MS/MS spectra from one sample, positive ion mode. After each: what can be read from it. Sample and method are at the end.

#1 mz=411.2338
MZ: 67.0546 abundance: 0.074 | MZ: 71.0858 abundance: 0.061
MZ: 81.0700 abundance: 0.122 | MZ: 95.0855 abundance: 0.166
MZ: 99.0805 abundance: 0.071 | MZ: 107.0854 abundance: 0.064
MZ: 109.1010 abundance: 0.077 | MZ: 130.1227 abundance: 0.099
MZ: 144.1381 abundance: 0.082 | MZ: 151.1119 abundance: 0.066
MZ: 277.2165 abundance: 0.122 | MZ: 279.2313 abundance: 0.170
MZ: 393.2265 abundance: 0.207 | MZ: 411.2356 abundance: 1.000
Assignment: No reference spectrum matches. No formula scored well. By mass alone: 109.1010 C8H13+, 107.0854 C8H11+, 95.0855 C7H11+, 81.0700 C6H9+, 71.0858 C5H11+, 67.0546 C5H7+. RT = 3.3 min

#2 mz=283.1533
MZ: 107.0491 abundance: 0.154 annotation: C7H7O+ | MZ: 139.0389 abundance: 0.058 annotation: C7H7O3+
MZ: 151.0390 abundance: 0.943 annotation: C8H7O3+ | MZ: 152.0424 abundance: 0.085
MZ: 161.0961 abundance: 0.097 annotation: C11H13O+ | MZ: 165.0547 abundance: 0.059 annotation: C9H9O3+
MZ: 175.0753 abundance: 0.075 | MZ: 193.0859 abundance: 0.734 annotation: C11H13O3+ loss of C4H10O2
MZ: 194.0891 abundance: 0.101 | MZ: 205.0860 abundance: 1.000 annotation: C12H13O3+ loss of C3H10O2
MZ: 206.0893 abundance: 0.145 | MZ: 219.1014 abundance: 0.068 annotation: C13H15O3+ loss of C2H8O2
MZ: 247.1327 abundance: 0.524 annotation: C15H19O3+ loss of 2 H2O | MZ: 248.1364 abundance: 0.103
Assignment: C15H23O5+; most likely C15H22O5 as [M+H]+. No structure assigned. RT = 3.3 min

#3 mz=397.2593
MZ: 59.0496 abundance: 0.236 annotation: C3H7O+ | MZ: 72.0811 abundance: 0.044
MZ: 81.0700 abundance: 0.051 annotation: C6H9+ | MZ: 91.0539 abundance: 0.042 annotation: C7H7+
MZ: 95.0854 abundance: 0.038 annotation: C7H11+ | MZ: 103.0753 abundance: 0.040 annotation: C5H11O2+
MZ: 131.0703 abundance: 0.333 annotation: C6H11O3+ | MZ: 149.0743 abundance: 0.046
MZ: 190.0861 abundance: 0.078 | MZ: 267.1162 abundance: 0.095
MZ: 361.2851 abundance: 0.052 | MZ: 379.2478 abundance: 0.062 annotation: C22H35O5+ loss of H2O
MZ: 379.2981 abundance: 0.046 | MZ: 397.2583 abundance: 1.000 annotation: C22H37O6+ precursor
Assignment: Ion formula probably C22H37O6+. This scan alone may not settle the call. RT = 3.3 min

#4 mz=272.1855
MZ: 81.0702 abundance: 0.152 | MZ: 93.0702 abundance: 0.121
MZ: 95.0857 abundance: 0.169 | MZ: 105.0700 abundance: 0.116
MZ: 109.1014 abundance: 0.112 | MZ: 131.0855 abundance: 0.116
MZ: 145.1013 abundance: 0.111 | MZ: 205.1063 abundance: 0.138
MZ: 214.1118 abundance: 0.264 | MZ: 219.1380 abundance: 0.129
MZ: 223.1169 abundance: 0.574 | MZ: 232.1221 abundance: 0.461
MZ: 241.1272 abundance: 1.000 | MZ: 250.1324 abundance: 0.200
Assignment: C14H26NO4+; most likely C14H22O4 as [M+NH4]+. No structure assigned. Some main peaks are unassigned, so the spectrum may be mixed. RT = 3.3 min

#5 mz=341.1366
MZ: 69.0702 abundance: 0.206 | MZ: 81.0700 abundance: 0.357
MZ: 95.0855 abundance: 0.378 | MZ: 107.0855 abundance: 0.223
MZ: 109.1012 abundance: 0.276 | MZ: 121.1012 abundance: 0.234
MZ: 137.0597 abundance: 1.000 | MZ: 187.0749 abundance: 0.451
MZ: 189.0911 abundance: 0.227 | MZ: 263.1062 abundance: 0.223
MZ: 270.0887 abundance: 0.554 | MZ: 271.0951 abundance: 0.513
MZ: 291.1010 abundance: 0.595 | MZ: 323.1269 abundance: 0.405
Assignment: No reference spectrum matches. No formula scored well. Losses from the precursor: H2O to 323.1269. By mass alone: 109.1012 C8H13+, 107.0855 C8H11+, 95.0855 C7H11+, 81.0700 C6H9+, 69.0702 C5H9+. RT = 3.4 min

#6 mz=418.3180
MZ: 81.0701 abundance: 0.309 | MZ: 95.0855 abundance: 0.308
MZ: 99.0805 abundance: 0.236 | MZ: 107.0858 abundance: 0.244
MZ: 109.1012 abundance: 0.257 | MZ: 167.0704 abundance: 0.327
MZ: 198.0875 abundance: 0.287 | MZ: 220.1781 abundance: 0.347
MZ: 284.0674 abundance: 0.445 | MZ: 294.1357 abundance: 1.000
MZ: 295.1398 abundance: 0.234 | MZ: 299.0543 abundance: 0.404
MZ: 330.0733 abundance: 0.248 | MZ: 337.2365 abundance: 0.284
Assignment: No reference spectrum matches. No formula scored well. By mass alone: 109.1012 C8H13+, 107.0858 C8H11+, 95.0855 C7H11+, 81.0701 C6H9+. RT = 3.4 min

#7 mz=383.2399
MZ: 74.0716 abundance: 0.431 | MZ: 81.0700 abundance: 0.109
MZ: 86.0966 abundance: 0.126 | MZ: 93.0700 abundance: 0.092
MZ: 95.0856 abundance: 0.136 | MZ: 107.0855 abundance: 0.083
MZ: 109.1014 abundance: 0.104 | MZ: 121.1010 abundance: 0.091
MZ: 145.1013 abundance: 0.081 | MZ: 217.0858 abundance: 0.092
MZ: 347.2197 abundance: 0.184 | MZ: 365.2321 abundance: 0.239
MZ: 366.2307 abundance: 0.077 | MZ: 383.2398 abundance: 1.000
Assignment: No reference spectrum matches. Tentative formulas, best first: C17H31N6O4+ (score 0.19, explains 91%). Losses from the precursor: 2 H2O to 347.2197. By mass alone: 145.1013 C11H13+, 109.1014 C8H13+, 107.0855 C8H11+, 95.0856 C7H11+, 93.0700 C7H9+, 86.0966 C5H12N+, 81.0700 C6H9+, 74.0716 C2H8N3+. Possible markers: 86.0966 (leucine or isoleucine immonium). RT = 3.4 min

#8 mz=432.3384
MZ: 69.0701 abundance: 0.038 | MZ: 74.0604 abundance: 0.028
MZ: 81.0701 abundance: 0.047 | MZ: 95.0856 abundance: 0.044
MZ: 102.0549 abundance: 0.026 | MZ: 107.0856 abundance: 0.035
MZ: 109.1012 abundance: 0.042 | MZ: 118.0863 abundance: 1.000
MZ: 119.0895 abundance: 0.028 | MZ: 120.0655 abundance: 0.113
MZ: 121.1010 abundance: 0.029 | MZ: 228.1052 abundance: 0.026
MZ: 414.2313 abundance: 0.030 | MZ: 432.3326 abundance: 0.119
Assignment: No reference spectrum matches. No formula scored well. By mass alone: 120.0655 C4H10NO3+, 118.0863 C5H12NO2+. RT = 3.4 min

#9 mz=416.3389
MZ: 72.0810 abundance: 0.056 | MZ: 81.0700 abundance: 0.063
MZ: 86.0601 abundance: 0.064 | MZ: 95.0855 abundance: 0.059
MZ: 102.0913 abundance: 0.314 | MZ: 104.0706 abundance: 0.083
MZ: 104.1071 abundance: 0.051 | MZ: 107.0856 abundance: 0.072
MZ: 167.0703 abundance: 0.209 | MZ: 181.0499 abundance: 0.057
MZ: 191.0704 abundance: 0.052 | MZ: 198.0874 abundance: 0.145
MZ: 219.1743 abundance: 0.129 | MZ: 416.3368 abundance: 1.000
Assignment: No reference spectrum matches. Tentative formulas, best first: C23H46NO5+ (score 0.41, explains 96%). By mass alone: 107.0856 C8H11+, 104.1071 C5H14NO+, 104.0706 C4H10NO2+, 95.0855 C7H11+, 86.0601 C4H8NO+, 81.0700 C6H9+, 72.0810 C4H10N+. Possible markers: 104.1071 (choline). RT = 3.4 min

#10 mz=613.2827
MZ: 126.0219 abundance: 0.427 annotation: C2H8NO3S+ | MZ: 199.1478 abundance: 0.077 annotation: C15H19+
MZ: 208.0642 abundance: 0.142 annotation: C7H14NO4S+ | MZ: 209.1325 abundance: 0.158
MZ: 213.1638 abundance: 0.083 annotation: C16H21+ | MZ: 227.1434 abundance: 0.161 annotation: C16H19O+
MZ: 319.2421 abundance: 0.250 | MZ: 337.2524 abundance: 0.453
MZ: 338.2554 abundance: 0.127 | MZ: 462.2672 abundance: 1.000 annotation: C22H40NO9+
MZ: 463.2707 abundance: 0.283 | MZ: 480.2779 abundance: 0.320 annotation: C22H42NO10+
MZ: 481.2816 abundance: 0.105 | MZ: 498.2880 abundance: 0.186
Assignment: [M+NH4]+ of C26H45NO10S2; a weak lead is 3-Sulfocholyltaurine, CC(CCC(=O)NCCS(=O)(=O)O)C1CCC2C3C(O)CC4CC(OS(=O)(=O)O)CCC4(C)C3CC(O)C12C or something close to it. RT = 3.4 min.
Possible structures for C26H45NO10S2 [M+NH4]+ (probability): 3-Sulfocholyltaurine, CC(CCC(=O)NCCS(=O)(=O)O)C1CCC2C3C(O)CC4CC(OS(=O)(=O)O)CCC4(C)C3CC(O)C12C, p=0.28; CC(CCC(=O)NCCS(=O)(=O)O)C1CCC2C3C(OS(=O)(=O)O)CC4CC(O)CCC4(C)C3CC(O)C12C, p=0.14; CC(CCC(=O)NCCS(=O)(=O)O)C1CCC2C3C(O)CC4CC(O)CCC4(C)C3CC(OS(=O)(=O)O)C12C (in silico), p=0.03; none of these, p=0.55

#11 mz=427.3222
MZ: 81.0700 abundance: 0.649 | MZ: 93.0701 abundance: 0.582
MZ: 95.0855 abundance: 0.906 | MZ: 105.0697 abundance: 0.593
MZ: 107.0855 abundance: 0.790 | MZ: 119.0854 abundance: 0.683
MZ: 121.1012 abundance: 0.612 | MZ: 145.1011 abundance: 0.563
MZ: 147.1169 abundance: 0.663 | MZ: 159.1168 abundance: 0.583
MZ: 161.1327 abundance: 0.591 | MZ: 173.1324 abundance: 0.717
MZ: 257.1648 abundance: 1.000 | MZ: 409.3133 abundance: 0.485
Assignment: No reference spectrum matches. No formula scored well. Losses from the precursor: H2O to 409.3133. By mass alone: 173.1324 C13H17+, 161.1327 C12H17+, 159.1168 C12H15+, 147.1169 C11H15+, 145.1011 C11H13+, 119.0854 C9H11+, 107.0855 C8H11+, 105.0697 C8H9+, 95.0855 C7H11+, 93.0701 C7H9+, 81.0700 C6H9+. RT = 3.4 min

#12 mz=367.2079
MZ: 81.0701 abundance: 0.052 annotation: C6H9+ | MZ: 140.0684 abundance: 0.047
MZ: 209.1322 abundance: 0.046 annotation: C16H17+ | MZ: 211.1122 abundance: 0.080 annotation: C15H15O+
MZ: 261.1835 abundance: 0.044 | MZ: 267.1742 abundance: 0.354
MZ: 268.1771 abundance: 0.115 | MZ: 279.1562 abundance: 0.106 annotation: C14H24NaO4+ loss of C4H8O2
MZ: 285.1843 abundance: 0.130 | MZ: 313.1792 abundance: 0.066
MZ: 331.1899 abundance: 0.206 | MZ: 332.1927 abundance: 0.078
MZ: 349.2001 abundance: 0.074 annotation: C18H30NaO5+ loss of H2O | MZ: 367.2091 abundance: 1.000 annotation: C18H32NaO6+ precursor
Assignment: C18H32NaO6+; most likely C18H32O6 as [M+Na]+. No structure assigned. This scan alone may not settle the call. RT = 3.4 min

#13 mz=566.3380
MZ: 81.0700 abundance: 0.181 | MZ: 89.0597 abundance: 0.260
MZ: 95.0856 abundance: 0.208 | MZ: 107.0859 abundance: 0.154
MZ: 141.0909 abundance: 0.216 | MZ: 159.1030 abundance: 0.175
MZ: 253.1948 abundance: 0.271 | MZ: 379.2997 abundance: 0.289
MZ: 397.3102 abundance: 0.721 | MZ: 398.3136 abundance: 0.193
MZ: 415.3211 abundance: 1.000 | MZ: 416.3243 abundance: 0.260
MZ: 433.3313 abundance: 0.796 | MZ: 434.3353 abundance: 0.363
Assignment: Ion formula probably C27H52NO9S+. RT = 3.4 min

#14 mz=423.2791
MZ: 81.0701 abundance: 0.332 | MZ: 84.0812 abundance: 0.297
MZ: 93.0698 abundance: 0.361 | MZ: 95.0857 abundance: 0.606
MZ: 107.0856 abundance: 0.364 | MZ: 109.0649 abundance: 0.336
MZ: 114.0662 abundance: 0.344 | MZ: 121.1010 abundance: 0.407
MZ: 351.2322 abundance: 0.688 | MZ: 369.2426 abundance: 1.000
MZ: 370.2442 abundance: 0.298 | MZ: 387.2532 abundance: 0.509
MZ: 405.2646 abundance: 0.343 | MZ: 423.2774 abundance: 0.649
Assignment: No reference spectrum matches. No formula scored well. By mass alone: 107.0856 C8H11+, 95.0857 C7H11+, 93.0698 C7H9+, 84.0812 C5H10N+, 81.0701 C6H9+. Possible markers: 84.0812 (lysine or pipecolate immonium). RT = 3.4 min

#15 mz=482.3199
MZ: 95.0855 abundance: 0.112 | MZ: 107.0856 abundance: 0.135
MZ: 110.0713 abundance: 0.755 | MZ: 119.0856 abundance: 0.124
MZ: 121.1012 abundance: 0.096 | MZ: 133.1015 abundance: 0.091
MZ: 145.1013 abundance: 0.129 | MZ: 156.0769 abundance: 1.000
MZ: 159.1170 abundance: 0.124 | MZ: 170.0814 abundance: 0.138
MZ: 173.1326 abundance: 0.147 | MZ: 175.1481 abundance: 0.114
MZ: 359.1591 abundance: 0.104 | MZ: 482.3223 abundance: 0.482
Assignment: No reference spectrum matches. No formula scored well. By mass alone: 173.1326 C13H17+, 159.1170 C12H15+, 145.1013 C11H13+, 119.0856 C9H11+, 107.0856 C8H11+, 95.0855 C7H11+. RT = 3.5 min

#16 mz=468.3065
MZ: 81.0701 abundance: 0.135 annotation: C6H9+ | MZ: 84.0809 abundance: 0.135 annotation: C5H10N+
MZ: 95.0855 abundance: 0.132 annotation: C7H11+ | MZ: 107.0855 abundance: 0.141 annotation: C8H11+
MZ: 110.0713 abundance: 0.455 annotation: C5H8N3+ | MZ: 121.1012 abundance: 0.128
MZ: 133.1013 abundance: 0.134 | MZ: 147.1165 abundance: 0.130 annotation: C11H15+
MZ: 156.0770 abundance: 0.276 annotation: C6H10N3O2+ | MZ: 243.1380 abundance: 0.262 annotation: C16H19O2+
MZ: 307.2408 abundance: 0.209 annotation: C23H31+ | MZ: 353.2473 abundance: 0.203 annotation: C22H31N3O+•
MZ: 422.3014 abundance: 0.242 annotation: C23H40N3O4+ loss of CH2O2 | MZ: 468.3067 abundance: 1.000 annotation: C24H42N3O6+ precursor
Assignment: Ion formula probably C24H42N3O6+. This scan alone may not settle the call. RT = 3.5 min

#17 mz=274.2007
MZ: 81.0701 abundance: 0.469 annotation: C6H9+ | MZ: 95.0856 abundance: 0.433 annotation: C7H11+
MZ: 105.0701 abundance: 0.542 annotation: C8H9+ | MZ: 107.0855 abundance: 0.370 annotation: C8H11+
MZ: 109.1010 abundance: 0.307 annotation: C8H13+ | MZ: 119.0855 abundance: 0.341 annotation: C9H11+
MZ: 121.1008 abundance: 0.400 | MZ: 133.1008 abundance: 0.524
MZ: 145.1011 abundance: 0.378 annotation: C11H13+ | MZ: 147.1169 abundance: 0.647 annotation: C11H15+
MZ: 157.0860 abundance: 0.328 annotation: C8H13O3+ | MZ: 159.1169 abundance: 0.314 annotation: C12H15+
MZ: 181.1225 abundance: 0.366 annotation: C11H17O2+ loss of C3H11NO2 | MZ: 229.1422 abundance: 1.000 annotation: C12H21O4+ loss of C2H7N
Assignment: C14H28NO4+; most likely C14H27NO4 as [M+H]+. No structure assigned. RT = 3.5 min

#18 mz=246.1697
MZ: 81.0700 abundance: 0.066 annotation: C6H9+ | MZ: 105.0701 abundance: 0.055 annotation: C8H9+
MZ: 119.0858 abundance: 0.041 annotation: C9H11+ | MZ: 121.1012 abundance: 0.042
MZ: 123.1169 abundance: 0.059 annotation: C9H15+ | MZ: 124.0869 abundance: 0.284
MZ: 147.1168 abundance: 0.317 annotation: C11H15+ loss of CH9NO4 | MZ: 148.1202 abundance: 0.037
MZ: 157.1013 abundance: 0.043 annotation: C12H13+ loss of H11NO4 | MZ: 165.1273 abundance: 0.187 annotation: C11H17O+ loss of CH7NO3
MZ: 175.1120 abundance: 0.062 annotation: C12H15O+ loss of H9NO3 | MZ: 211.1325 abundance: 0.042 annotation: C12H19O3+ loss of H2O + NH3
MZ: 229.1434 abundance: 1.000 annotation: C12H21O4+ loss of NH3 | MZ: 230.1470 abundance: 0.146
Assignment: A weak lead: FA 12:2;O2, C12H20O4, [M+NH4]+. RT = 3.5 min

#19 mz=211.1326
MZ: 67.0546 abundance: 0.191 annotation: C5H7+ | MZ: 69.0702 abundance: 0.128 annotation: C5H9+
MZ: 81.0700 abundance: 0.512 annotation: C6H9+ | MZ: 91.0542 abundance: 0.259 annotation: C7H7+
MZ: 97.0648 abundance: 0.145 annotation: C6H9O+ | MZ: 105.0699 abundance: 0.361 annotation: C8H9+
MZ: 119.0855 abundance: 0.369 annotation: C9H11+ loss of C3H8O3 | MZ: 121.1011 abundance: 0.230
MZ: 123.1168 abundance: 0.319 annotation: C9H15+ loss of C3H4O3 | MZ: 147.1168 abundance: 1.000 annotation: C11H15+ loss of CH2O2 + H2O
MZ: 148.1201 abundance: 0.123 | MZ: 157.1013 abundance: 0.281 annotation: C12H13+ loss of 3 H2O
MZ: 165.1274 abundance: 0.245 annotation: C11H17O+ loss of CH2O2 | MZ: 175.1117 abundance: 0.223 annotation: C12H15O+ loss of 2 H2O
Assignment: A weak lead: FA 12:2;O2, C12H20O4, [M+H-H2O]+. RT = 3.5 min

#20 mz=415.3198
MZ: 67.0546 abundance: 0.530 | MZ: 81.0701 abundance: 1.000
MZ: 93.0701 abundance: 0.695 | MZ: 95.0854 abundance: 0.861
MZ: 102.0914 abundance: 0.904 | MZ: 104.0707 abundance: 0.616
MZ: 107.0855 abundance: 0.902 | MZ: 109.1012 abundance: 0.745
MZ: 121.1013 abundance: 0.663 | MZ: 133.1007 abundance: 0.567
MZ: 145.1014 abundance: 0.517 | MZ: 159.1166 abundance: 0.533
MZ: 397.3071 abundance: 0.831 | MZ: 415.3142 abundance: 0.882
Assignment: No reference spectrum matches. No formula scored well. By mass alone: 159.1166 C12H15+, 145.1014 C11H13+, 109.1012 C8H13+, 107.0855 C8H11+, 104.0707 C4H10NO2+, 95.0854 C7H11+, 93.0701 C7H9+, 81.0701 C6H9+, 67.0546 C5H7+. RT = 3.5 min

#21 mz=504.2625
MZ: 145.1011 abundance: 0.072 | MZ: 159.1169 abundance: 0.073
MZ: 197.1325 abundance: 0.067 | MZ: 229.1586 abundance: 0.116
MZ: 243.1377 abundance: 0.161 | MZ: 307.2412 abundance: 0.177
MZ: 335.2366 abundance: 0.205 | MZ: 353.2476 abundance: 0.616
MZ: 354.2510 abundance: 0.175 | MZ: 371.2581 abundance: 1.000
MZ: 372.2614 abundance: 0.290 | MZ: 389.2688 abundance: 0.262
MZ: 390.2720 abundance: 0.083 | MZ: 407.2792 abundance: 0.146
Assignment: Composition C24H42NO8S+; not identified further. RT = 3.5 min

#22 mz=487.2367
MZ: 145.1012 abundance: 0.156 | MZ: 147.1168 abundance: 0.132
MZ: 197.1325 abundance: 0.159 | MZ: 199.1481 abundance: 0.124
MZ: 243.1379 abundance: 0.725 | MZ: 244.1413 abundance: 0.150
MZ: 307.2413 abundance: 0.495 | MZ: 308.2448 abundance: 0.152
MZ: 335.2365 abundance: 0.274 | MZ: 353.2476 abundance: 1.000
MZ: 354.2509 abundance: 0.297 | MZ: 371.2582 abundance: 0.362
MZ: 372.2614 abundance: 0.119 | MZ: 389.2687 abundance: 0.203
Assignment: C24H39O8S+; most likely C24H38O8S as [M+H]+. No structure assigned. RT = 3.5 min

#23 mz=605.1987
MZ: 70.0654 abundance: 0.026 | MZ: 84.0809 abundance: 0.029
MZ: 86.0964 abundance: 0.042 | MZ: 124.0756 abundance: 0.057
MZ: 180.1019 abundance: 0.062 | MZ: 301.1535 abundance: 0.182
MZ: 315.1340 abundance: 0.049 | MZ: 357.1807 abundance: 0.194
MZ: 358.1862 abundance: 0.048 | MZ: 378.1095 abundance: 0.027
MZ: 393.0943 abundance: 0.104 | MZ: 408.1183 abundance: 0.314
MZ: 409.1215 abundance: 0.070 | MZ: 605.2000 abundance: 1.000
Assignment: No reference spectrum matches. No formula scored well. By mass alone: 86.0964 C5H12N+, 84.0809 C5H10N+, 70.0654 C4H8N+. RT = 3.5 min

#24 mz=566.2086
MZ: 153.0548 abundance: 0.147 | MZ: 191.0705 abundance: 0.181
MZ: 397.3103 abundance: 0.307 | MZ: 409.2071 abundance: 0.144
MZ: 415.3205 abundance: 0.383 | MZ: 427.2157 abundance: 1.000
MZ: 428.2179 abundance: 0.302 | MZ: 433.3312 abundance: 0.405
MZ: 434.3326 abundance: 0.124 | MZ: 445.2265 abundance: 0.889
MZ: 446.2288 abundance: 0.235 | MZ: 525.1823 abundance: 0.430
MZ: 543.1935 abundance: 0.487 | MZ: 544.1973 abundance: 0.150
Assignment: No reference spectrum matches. No formula scored well. RT = 3.5 min

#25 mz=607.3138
MZ: 124.0756 abundance: 0.105 annotation: C7H10NO+ | MZ: 180.1019 abundance: 1.000 annotation: C10H14NO2+
MZ: 181.1055 abundance: 0.090 | MZ: 182.0805 abundance: 0.033
MZ: 301.1540 abundance: 0.108 annotation: C17H21N2O3+ | MZ: 303.1696 abundance: 0.424 annotation: C17H23N2O3+
MZ: 304.1724 abundance: 0.094 | MZ: 357.1811 abundance: 0.057 annotation: C20H25N2O4+
MZ: 358.1884 abundance: 0.110 | MZ: 359.1569 abundance: 0.052 annotation: C14H23N4O7+
MZ: 395.1105 abundance: 0.034 | MZ: 410.1332 abundance: 0.181 annotation: C21H20N3O6+
MZ: 411.1371 abundance: 0.052 | MZ: 427.2169 abundance: 0.041
Assignment: C33H43N4O7+; most likely C33H42N4O7 as [M+H]+. No structure assigned. Class: Tetrapyrroles and derivatives. RT = 3.5 min

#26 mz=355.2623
MZ: 81.0701 abundance: 0.258 annotation: C6H9+ | MZ: 95.0856 abundance: 0.234 annotation: C7H11+
MZ: 105.0700 abundance: 0.225 annotation: C8H9+ | MZ: 107.0856 abundance: 0.215 annotation: C8H11+
MZ: 121.1013 abundance: 0.187 | MZ: 133.1013 abundance: 0.203
MZ: 145.1012 abundance: 0.198 annotation: C11H13+ | MZ: 159.1171 abundance: 0.266 annotation: C12H15+
MZ: 161.1329 abundance: 0.166 annotation: C12H17+ | MZ: 213.1641 abundance: 0.206 annotation: C16H21+
MZ: 259.1190 abundance: 0.429 | MZ: 294.2427 abundance: 0.167
MZ: 305.0699 abundance: 0.480 | MZ: 355.2640 abundance: 1.000 annotation: C24H35O2+ precursor
Assignment: Ion formula probably C24H35O2+. RT = 3.5 min

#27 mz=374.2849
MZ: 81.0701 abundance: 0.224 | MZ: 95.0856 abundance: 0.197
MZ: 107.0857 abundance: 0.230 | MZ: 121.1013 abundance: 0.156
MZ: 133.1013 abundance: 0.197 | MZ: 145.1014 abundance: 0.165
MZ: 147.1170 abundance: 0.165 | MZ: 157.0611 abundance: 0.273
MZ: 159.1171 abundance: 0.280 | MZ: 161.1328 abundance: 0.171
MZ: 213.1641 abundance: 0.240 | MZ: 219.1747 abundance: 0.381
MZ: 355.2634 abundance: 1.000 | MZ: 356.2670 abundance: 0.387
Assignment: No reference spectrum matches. No formula scored well. By mass alone: 161.1328 C12H17+, 159.1171 C12H15+, 147.1170 C11H15+, 145.1014 C11H13+, 107.0857 C8H11+, 95.0856 C7H11+, 81.0701 C6H9+. RT = 3.5 min

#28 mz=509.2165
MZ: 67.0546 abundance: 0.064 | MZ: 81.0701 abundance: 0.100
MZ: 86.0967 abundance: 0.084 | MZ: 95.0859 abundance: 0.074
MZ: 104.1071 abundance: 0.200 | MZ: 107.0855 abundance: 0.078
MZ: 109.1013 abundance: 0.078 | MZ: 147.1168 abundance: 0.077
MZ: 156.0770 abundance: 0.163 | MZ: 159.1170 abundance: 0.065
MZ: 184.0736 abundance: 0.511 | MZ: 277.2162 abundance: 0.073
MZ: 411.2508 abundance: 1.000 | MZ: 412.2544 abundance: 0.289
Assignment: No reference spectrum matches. Tentative formulas, best first: C21H37N2O10S+ (score 0.10, explains 94%). By mass alone: 159.1170 C12H15+, 147.1168 C11H15+, 109.1013 C8H13+, 107.0855 C8H11+, 104.1071 C5H14NO+, 95.0859 C7H11+, 86.0967 C5H12N+, 81.0701 C6H9+, 67.0546 C5H7+. Possible markers: 104.1071 (choline). RT = 3.5 min

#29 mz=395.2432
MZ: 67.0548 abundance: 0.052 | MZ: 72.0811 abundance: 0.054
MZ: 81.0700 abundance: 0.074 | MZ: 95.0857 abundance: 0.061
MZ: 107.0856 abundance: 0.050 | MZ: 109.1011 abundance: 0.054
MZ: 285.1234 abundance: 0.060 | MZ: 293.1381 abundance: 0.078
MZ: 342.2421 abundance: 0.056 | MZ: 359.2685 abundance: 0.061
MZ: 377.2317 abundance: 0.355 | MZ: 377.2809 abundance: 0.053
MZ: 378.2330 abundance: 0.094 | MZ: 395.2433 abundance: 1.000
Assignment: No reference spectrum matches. Tentative formulas, best first: C23H31N4O2+ (score 0.44, explains 71%). Losses from the precursor: H2O to 377.2317, HCl to 359.2685. By mass alone: 109.1011 C8H13+, 107.0856 C8H11+, 95.0857 C7H11+, 81.0700 C6H9+, 72.0811 C4H10N+, 67.0548 C5H7+. RT = 3.5 min

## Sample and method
Source: Mus musculus
MS platform: Q Exactive
Study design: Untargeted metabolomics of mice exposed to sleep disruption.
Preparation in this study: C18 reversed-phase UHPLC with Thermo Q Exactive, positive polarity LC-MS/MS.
Strain: C57BL/6N
Method: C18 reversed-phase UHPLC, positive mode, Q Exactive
Treatment: sleep disruption (group not specified)
Project: ONR MouseStudy
